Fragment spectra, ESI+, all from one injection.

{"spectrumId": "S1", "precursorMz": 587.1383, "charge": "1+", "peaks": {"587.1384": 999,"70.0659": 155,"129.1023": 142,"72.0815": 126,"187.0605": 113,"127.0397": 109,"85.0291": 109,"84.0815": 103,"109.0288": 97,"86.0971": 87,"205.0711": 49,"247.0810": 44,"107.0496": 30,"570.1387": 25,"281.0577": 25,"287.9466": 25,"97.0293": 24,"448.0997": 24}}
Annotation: Low-mass fragments fit 127.0397 C6H7O3+, 109.0288 C6H5O2+, 107.0496 C7H7O+, 97.0293 C5H5O2+, 86.0971 C5H12N+, 85.0291 C4H5O2+, 84.0815 C5H10N+, 72.0815 C4H10N+, 70.0659 C4H8N+. Possible markers: 86.0971 (leucine or isoleucine immonium), 84.0815 (lysine or pipecolate immonium), 70.0659 (proline immonium). Retention 82 s.

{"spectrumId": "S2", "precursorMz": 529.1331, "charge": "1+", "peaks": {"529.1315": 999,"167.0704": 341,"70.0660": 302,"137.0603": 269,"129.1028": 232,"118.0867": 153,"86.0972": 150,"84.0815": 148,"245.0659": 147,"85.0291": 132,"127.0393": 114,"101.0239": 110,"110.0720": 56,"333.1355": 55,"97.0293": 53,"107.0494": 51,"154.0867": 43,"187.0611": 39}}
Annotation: Low-mass fragments fit 154.0867 C8H12NO2+, 129.1028 C6H13N2O+, 127.0393 C6H7O3+, 118.0867 C5H12NO2+, 110.0720 C5H8N3+, 107.0494 C7H7O+, 101.0239 C4H5O3+, 97.0293 C5H5O2+, 86.0972 C5H12N+, 85.0291 C4H5O2+, 84.0815 C5H10N+, 70.0660 C4H8N+. Possible markers: 110.0720 (histidine immonium), 86.0972 (leucine or isoleucine immonium), 84.0815 (lysine or pipecolate immonium). Retention 82 s.

{"spectrumId": "S3", "precursorMz": 269.1501, "charge": "1+", "peaks": {"269.1503": [999, "C13H21N2O4+ precursor"],"97.0767": [332, "C5H9N2+ (C8H12O4 lost)"],"183.1134": [228, "C9H15N2O2+ (C4H6O2 lost)"],"87.0448": [202, "C4H7O2+ (C9H14N2O2 lost)"],"167.0707": [90, "C9H11O3+ (C4H10N2O lost)"],"107.0499": [51, "C7H7O+ (C6H14N2O3 lost)"],"104.0712": [26, "C4H10NO2+ (C9H11NO2 lost)"],"184.1167": 24,"85.0292": [23, "C4H5O2+ (C9H16N2O2 lost)"],"72.0815": [21, "C4H10N+ (C9H11NO4 lost)"],"98.0800": 20,"252.0882": 20,"150.0558": [18, "C8H8NO2+ (C5H13NO2 lost)"],"110.0722": 17,"121.0652": [16, "C8H9O+ (C5H12N2O3 lost)"],"145.0497": [15, "C6H9O4+ (C7H12N2 lost)"],"137.0601": [15, "C8H9O2+ (C5H12N2O2 lost)"],"122.0686": 12}}
Annotation: Ion formula probably C13H21N2O4+. Retention 82 s.

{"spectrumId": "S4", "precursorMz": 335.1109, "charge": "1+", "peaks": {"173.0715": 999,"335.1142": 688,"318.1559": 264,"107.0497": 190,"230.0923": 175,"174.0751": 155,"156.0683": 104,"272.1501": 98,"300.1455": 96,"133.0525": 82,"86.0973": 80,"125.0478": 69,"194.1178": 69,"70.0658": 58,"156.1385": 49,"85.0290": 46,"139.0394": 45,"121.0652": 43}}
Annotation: Low-mass fragments fit 173.0715 C10H9N2O+, 107.0497 C7H7O+, 86.0973 C5H12N+, 70.0658 C4H8N+. Retention 82 s.

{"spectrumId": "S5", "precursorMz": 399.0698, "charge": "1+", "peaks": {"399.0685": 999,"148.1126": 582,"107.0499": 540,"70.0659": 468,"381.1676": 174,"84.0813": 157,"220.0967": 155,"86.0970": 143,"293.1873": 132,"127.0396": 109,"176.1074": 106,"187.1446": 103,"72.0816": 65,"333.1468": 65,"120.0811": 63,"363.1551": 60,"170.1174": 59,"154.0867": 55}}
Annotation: Low-mass fragments fit 154.0867 C8H12NO2+, 148.1126 C10H14N+, 127.0396 C6H7O3+, 120.0811 C8H10N+, 107.0499 C7H7O+, 86.0970 C5H12N+, 84.0813 C5H10N+, 72.0816 C4H10N+, 70.0659 C4H8N+. Possible markers: 86.0970 (leucine or isoleucine immonium), 84.0813 (lysine or pipecolate immonium), 70.0659 (proline immonium). Retention 82 s.

{"spectrumId": "S6", "precursorMz": 279.0635, "charge": "1+", "peaks": {"149.0238": [999, "C8H5O3+ (C7H7NaO lost)"],"262.1299": 175,"279.0615": [154, "C15H12NaO4+ precursor"],"57.0708": 109,"216.1236": 88,"72.0817": 70,"150.0271": 67,"261.1226": 62,"84.0816": 61,"107.0496": [60, "C7H7O+ (C8H5NaO3 lost)"],"244.1192": 57,"167.0710": 56,"98.0970": 52,"113.0716": 49,"70.0660": 49,"130.0867": 44,"137.0600": [43, "C8H9O2+ (C7H3NaO2 lost)"],"81.0340": [42, "C5H5O+ (C10H7NaO3 lost)"]}}
Annotation: Ion formula probably C15H12NaO4+. Another ion of the same compound would help confirm this. Retention 83 s.

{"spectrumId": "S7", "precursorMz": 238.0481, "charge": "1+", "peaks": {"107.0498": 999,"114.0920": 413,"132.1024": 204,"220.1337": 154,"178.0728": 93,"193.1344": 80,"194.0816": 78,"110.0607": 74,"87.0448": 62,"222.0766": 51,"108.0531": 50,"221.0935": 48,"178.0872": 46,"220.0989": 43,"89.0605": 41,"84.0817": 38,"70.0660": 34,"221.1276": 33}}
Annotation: Ranked ion formulas (unconfirmed): C7H13NO6P+ (48% of fragment height); C8H13ClNO5+ (48% of fragment height). The first would be C7H12NO6P as [M+H]+. Assuming C7H13NO6P+: assigned ions: 114.0920 C6H12NO+, 110.0607 C6H8NO+, 107.0498 C7H7O+, 89.0605 C4H9O2+, 87.0448 C4H7O2+. Retention 83 s.

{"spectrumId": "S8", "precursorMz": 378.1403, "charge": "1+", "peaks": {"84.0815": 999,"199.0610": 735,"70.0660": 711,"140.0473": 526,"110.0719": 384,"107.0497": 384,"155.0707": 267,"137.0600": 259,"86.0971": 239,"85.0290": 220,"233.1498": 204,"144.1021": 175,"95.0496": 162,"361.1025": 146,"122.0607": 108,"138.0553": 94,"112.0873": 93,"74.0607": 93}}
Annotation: Low-mass fragments fit 155.0707 C8H11O3+, 138.0553 C7H8NO2+, 122.0607 C7H8NO+, 112.0873 C5H10N3+, 110.0719 C5H8N3+, 107.0497 C7H7O+, 95.0496 C6H7O+, 86.0971 C5H12N+, 85.0290 C4H5O2+, 84.0815 C5H10N+, 74.0607 C3H8NO+, 70.0660 C4H8N+. Possible markers: 110.0719 (histidine immonium), 86.0971 (leucine or isoleucine immonium), 84.0815 (lysine or pipecolate immonium). Retention 83 s.

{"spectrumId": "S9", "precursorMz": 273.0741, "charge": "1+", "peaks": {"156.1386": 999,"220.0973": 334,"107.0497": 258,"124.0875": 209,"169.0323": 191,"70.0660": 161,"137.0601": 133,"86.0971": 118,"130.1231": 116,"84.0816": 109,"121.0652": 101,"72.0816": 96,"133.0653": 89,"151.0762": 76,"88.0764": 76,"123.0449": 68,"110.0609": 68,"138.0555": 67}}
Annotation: Low-mass fragments fit 151.0762 C9H11O2+, 138.0555 C7H8NO2+, 124.0875 C6H10N3+, 123.0449 C7H7O2+, 121.0652 C8H9O+, 110.0609 C6H8NO+, 107.0497 C7H7O+, 88.0764 C4H10NO+, 86.0971 C5H12N+, 84.0816 C5H10N+, 72.0816 C4H10N+, 70.0660 C4H8N+. Possible markers: 70.0660 (proline immonium). Retention 84 s.

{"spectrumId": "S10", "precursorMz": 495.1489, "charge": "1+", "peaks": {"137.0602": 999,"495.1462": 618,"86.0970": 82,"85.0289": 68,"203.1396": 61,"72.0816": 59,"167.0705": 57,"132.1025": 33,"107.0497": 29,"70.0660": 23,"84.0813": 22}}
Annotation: Low-mass fragments fit 86.0970 C5H12N+, 85.0289 C4H5O2+, 72.0816 C4H10N+. Retention 84 s.

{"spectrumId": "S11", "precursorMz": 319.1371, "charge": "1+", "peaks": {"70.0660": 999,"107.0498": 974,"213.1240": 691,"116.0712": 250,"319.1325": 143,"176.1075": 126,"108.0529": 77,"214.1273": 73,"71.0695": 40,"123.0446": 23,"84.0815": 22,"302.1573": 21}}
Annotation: Low-mass fragments fit 116.0712 C5H10NO2+, 107.0498 C7H7O+, 70.0660 C4H8N+. Possible markers: 70.0660 (proline immonium). Retention 85 s.

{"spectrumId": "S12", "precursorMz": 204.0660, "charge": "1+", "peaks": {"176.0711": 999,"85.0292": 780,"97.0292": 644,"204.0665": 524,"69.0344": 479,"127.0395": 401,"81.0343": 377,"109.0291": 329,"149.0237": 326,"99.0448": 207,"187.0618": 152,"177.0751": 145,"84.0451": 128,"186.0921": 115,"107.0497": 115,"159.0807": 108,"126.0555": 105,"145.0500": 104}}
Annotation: Ranked ion formulas (unconfirmed): C11H10NO3+ (79% of fragment height). Assuming C11H10NO3+: fragment formulas: 176.0711 C10H10NO2+, 149.0237 C8H5O3+, 127.0395 C6H7O3+, 109.0291 C6H5O2+, 107.0497 C7H7O+, 99.0448 C5H7O2+, 97.0292 C5H5O2+, 85.0292 C4H5O2+, 84.0451 C4H6NO+, 81.0343 C5H5O+, 69.0344 C4H5O+. Mass differences fit CO to 176.0711. Retention 86 s.

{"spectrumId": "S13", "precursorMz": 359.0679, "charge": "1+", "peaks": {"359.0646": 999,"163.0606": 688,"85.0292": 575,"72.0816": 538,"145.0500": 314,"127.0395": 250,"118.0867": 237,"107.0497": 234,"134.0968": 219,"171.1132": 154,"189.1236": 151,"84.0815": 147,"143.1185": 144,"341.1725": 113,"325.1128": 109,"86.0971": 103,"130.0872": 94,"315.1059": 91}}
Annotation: Low-mass fragments fit 143.1185 C7H15N2O+, 134.0968 C9H12N+, 130.0872 C6H12NO2+, 127.0395 C6H7O3+, 118.0867 C5H12NO2+, 107.0497 C7H7O+, 86.0971 C5H12N+, 85.0292 C4H5O2+, 84.0815 C5H10N+, 72.0816 C4H10N+. Possible markers: 86.0971 (leucine or isoleucine immonium), 84.0815 (lysine or pipecolate immonium). Retention 86 s.

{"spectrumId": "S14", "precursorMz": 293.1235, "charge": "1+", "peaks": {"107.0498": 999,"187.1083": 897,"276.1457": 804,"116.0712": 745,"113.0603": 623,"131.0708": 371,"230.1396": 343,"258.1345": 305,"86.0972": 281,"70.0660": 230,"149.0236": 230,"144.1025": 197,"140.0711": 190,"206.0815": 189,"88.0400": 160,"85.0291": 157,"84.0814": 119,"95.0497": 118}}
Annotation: Mass differences fit C6H10O5 to 131.0708, C6H12O6 to 113.0603. Low-mass fragments fit 144.1025 C7H14NO2+, 140.0711 C7H10NO2+, 131.0708 C6H11O3+, 116.0712 C5H10NO2+, 113.0603 C6H9O2+, 95.0497 C6H7O+, 88.0400 C3H6NO2+, 86.0972 C5H12N+, 85.0291 C4H5O2+, 84.0814 C5H10N+, 70.0660 C4H8N+. Possible markers: 86.0972 (leucine or isoleucine immonium), 70.0660 (proline immonium). Retention 86 s.

{"spectrumId": "S15", "precursorMz": 270.1340, "charge": "1+", "peaks": {"74.0609": [999, "C3H8NO+ (C10H12O4 lost)"],"72.0816": [596, "C4H10N+ (C9H10O5 lost)"],"211.1449": 397,"85.0292": [389, "C4H5O2+ (C9H15NO3 lost)"],"270.1318": 300,"70.0660": [247, "C4H8N+"],"87.0448": [218, "C4H7O2+ (C9H13NO3 lost)"],"182.1180": [208, "C10H16NO2+ (C3H4O3 lost)"],"252.0874": 190,"166.0871": [171, "C9H12NO2+ (C4H8O3 lost)"],"163.0607": [171, "C6H11O5+ (C7H9N lost)"],"127.0397": [165, "C6H7O3+ (C7H13NO2 lost)"],"81.0342": [158, "C5H5O+ (C8H15NO4 lost)"],"145.0502": [157, "C6H9O4+ (C7H11NO lost)"],"110.0718": 157,"167.0704": [154, "C9H11O3+ (C4H9NO2 lost)"],"253.1193": 152,"126.0555": [152, "C6H8NO2+ (C7H12O3 lost)"]}}
Annotation: C13H20NO5+; most likely C13H19NO5 as [M+H]+. No structure assigned. Retention 87 s.

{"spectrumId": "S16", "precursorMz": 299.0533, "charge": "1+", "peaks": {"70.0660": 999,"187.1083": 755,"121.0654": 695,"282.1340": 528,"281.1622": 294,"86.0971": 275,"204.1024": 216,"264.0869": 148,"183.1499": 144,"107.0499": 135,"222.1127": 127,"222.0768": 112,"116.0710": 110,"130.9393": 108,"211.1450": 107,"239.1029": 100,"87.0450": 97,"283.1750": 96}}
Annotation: Low-mass fragments fit 121.0654 C8H9O+, 116.0710 C5H10NO2+, 107.0499 C7H7O+, 87.0450 C4H7O2+, 86.0971 C5H12N+, 70.0660 C4H8N+. Possible markers: 86.0971 (leucine or isoleucine immonium), 70.0660 (proline immonium). Retention 87 s.

{"spectrumId": "S17", "precursorMz": 256.0643, "charge": "1+", "peaks": {"169.0324": [999, "C8H9O2S+ (C3H5NO2 lost)"],"107.0497": [926, "C7H7O+ (C4H7NO3S lost)"],"59.0613": 591,"70.0660": [578, "C4H8N+ (C7H6O4S lost)"],"199.0871": 577,"156.0659": [545, "C7H10NO3+ (C4H4OS lost)"],"176.1272": 412,"149.1163": 308,"124.0764": [284, "C7H10NO+ (C4H4O3S lost)"],"151.0981": 214,"101.0603": [186, "C5H9O2+ (C6H5NO2S lost)"],"112.0875": 184,"238.1076": 178,"154.0867": [156, "C8H12NO2+ (C3H2O2S lost)"],"220.0977": 152,"125.0599": [151, "C7H9O2+ (C4H5NO2S lost)"],"84.0814": [150, "C5H10N+ (C6H4O4S lost)"],"153.0551": [136, "C8H9O3+ (C3H5NOS lost)"]}}
Annotation: Ion formula probably C11H14NO4S+. This scan alone may not settle the call. Retention 88 s.

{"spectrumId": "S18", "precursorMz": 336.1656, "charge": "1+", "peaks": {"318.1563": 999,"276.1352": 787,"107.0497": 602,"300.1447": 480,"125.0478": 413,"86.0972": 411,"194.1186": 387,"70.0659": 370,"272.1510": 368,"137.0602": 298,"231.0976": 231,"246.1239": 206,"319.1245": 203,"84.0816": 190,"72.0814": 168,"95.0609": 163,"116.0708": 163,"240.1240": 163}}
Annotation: Mass differences fit H2O to 318.1563, 2 H2O to 300.1447, CH2O2 + H2O to 272.1510. Low-mass fragments fit 116.0708 C5H10NO2+, 107.0497 C7H7O+, 95.0609 C5H7N2+, 86.0972 C5H12N+, 84.0816 C5H10N+, 72.0814 C4H10N+, 70.0659 C4H8N+. Possible markers: 86.0972 (leucine or isoleucine immonium), 84.0816 (lysine or pipecolate immonium), 70.0659 (proline immonium). Retention 88 s.

{"spectrumId": "S19", "precursorMz": 246.1454, "charge": "1+", "peaks": {"212.0923": 999,"166.0869": [986, "C9H12NO2+ (CH8N2O2 lost)"],"141.1026": [915, "C7H13N2O+ (C3H7NO3 lost)"],"87.0560": [909, "C3H7N2O+ (C7H13NO3 lost)"],"187.1084": [714, "C8H15N2O3+ (C2H5NO lost)"],"86.0971": [571, "C5H12N+ (C5H8N2O4 lost)"],"110.0243": [566, "C5H4NO2+ (C5H16N2O2 lost)"],"229.1191": [546, "C10H17N2O4+ (NH3 lost)"],"69.0708": [418, "C5H9+ (C5H11N3O4 lost)"],"200.1402": [313, "C9H18N3O2+ (CH2O2 lost)"],"113.1079": [264, "C6H13N2+ (C4H7NO4 lost)"],"132.1025": [242, "C6H14NO2+ (C4H6N2O2 lost)"],"107.0498": [220, "C7H7O+ (C3H13N3O3 lost)"],"183.1134": [181, "C9H15N2O2+ (CH5NO2 lost)"],"98.0244": [155, "C4H4NO2+ (C6H16N2O2 lost)"],"213.0959": 138,"127.0395": [135, "C6H7O3+ (C4H13N3O lost)"],"230.1230": 130}}
Annotation: The ion is C10H20N3O4+. Retention 88 s.

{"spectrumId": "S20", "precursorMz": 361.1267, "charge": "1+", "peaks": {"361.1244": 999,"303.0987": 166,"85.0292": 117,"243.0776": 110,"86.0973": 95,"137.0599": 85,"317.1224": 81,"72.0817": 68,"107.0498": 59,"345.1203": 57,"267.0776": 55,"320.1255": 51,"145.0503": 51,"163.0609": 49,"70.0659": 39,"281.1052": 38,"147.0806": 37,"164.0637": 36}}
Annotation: Low-mass fragments fit 163.0609 C6H11O5+, 145.0503 C6H9O4+, 107.0498 C7H7O+, 86.0973 C5H12N+, 85.0292 C4H5O2+, 70.0659 C4H8N+. Possible markers: 163.0609 (hexose oxonium), 86.0973 (leucine or isoleucine immonium), 70.0659 (proline immonium). Retention 89 s.

{"spectrumId": "S21", "precursorMz": 249.1603, "charge": "1+", "peaks": {"107.0497": [999, "C7H7O+ (C7H14N2O lost)"],"143.1182": [912, "C7H15N2O+ (C7H6O lost)"],"126.0918": [898, "C7H12NO+ (C7H9NO lost)"],"104.0535": 737,"232.1549": 668,"249.1603": [651, "C14H21N2O2+ precursor"],"56.0504": [255, "C3H6N+ (C11H15NO2 lost)"],"72.0816": [166, "C4H10N+ (C10H11NO2 lost)"],"85.0290": [155, "C4H5O2+ (C10H16N2 lost)"],"61.0115": 141,"121.0654": [120, "C8H9O+ (C6H12N2O lost)"],"98.0607": [103, "C5H8NO+ (C9H13NO lost)"],"231.1134": 100,"97.0291": [95, "C5H5O2+ (C9H16N2 lost)"],"127.0393": 94,"69.0344": [85, "C4H5O+ (C10H16N2O lost)"],"127.0954": 85,"137.0600": [84, "C8H9O2+ (C6H12N2 lost)"]}}
Annotation: C14H21N2O2+; most likely C14H20N2O2 as [M+H]+. No structure assigned. Retention 89 s.

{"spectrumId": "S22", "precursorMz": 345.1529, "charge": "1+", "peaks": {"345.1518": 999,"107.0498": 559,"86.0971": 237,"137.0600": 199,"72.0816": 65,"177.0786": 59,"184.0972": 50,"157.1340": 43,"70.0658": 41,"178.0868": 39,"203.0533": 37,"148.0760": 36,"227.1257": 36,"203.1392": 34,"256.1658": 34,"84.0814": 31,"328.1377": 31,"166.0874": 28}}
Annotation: Low-mass fragments fit 157.1340 C8H17N2O+, 148.0760 C9H10NO+, 107.0498 C7H7O+, 86.0971 C5H12N+, 84.0814 C5H10N+, 72.0816 C4H10N+, 70.0658 C4H8N+. Possible markers: 86.0971 (leucine or isoleucine immonium). Retention 89 s.

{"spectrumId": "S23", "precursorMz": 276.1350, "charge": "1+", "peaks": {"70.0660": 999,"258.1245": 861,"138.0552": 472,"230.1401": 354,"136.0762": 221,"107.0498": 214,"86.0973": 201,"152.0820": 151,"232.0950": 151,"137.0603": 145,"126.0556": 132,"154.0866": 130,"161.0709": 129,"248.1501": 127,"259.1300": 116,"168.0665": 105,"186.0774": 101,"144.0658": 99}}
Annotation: Mass differences fit H2O to 258.1245. Low-mass fragments fit 168.0665 C8H10NO3+, 154.0866 C8H12NO2+, 136.0762 C8H10NO+, 126.0556 C6H8NO2+, 107.0498 C7H7O+, 86.0973 C5H12N+, 70.0660 C4H8N+. Possible markers: 136.0762 (tyrosine immonium), 86.0973 (leucine or isoleucine immonium), 70.0660 (proline immonium). Retention 90 s.

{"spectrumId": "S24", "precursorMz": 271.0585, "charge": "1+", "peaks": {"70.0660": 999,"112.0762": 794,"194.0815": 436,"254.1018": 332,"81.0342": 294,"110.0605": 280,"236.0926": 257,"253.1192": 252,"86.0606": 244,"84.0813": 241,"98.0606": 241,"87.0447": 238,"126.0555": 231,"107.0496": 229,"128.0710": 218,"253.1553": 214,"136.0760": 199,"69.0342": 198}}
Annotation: Low-mass fragments fit 136.0760 C8H10NO+, 128.0710 C6H10NO2+, 126.0555 C6H8NO2+, 112.0762 C6H10NO+, 110.0605 C6H8NO+, 107.0496 C7H7O+, 98.0606 C5H8NO+, 87.0447 C4H7O2+, 86.0606 C4H8NO+, 84.0813 C5H10N+, 81.0342 C5H5O+, 70.0660 C4H8N+, 69.0342 C4H5O+. Possible markers: 136.0760 (tyrosine immonium), 84.0813 (lysine or pipecolate immonium), 70.0660 (proline immonium). Retention 90 s.

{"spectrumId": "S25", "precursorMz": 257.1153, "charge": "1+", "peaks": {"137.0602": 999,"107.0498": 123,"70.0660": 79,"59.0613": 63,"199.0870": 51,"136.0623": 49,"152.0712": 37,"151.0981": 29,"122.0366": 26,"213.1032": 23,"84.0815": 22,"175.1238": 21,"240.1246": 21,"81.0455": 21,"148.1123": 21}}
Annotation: Ranked ion formulas (unconfirmed): C9H22O6P+ (37% of fragment height). Low-mass fragments fit 107.0498 C7H7O+, 70.0660 C4H8N+. Retention 90 s.

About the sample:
Organism or sample type: Cyrtopodium glutiniferum
Acquired on: Q Exactive Plus
Preparation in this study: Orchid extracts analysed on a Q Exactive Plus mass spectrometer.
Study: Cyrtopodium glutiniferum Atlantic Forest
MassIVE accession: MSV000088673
